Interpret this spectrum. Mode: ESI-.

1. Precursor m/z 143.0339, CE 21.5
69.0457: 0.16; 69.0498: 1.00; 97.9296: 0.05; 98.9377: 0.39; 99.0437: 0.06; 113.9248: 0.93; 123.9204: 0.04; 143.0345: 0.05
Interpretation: Reads as inorganic or metal-containing ion. A better scan would help confirm this. The spectrum may be mixed. Eluted at 158 s.

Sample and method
Sample origin: Solanum lycopersicum
MS platform: Thermo Q Exactive Plus Orbitrap
Study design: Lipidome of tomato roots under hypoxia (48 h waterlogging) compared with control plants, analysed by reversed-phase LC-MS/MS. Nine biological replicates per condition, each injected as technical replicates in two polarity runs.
Treatment: control (no waterlogging)
Extract: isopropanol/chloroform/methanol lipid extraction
Method: C30 reversed phase, negative mode
Material: roots
Strain: Moneymaker
Dataset: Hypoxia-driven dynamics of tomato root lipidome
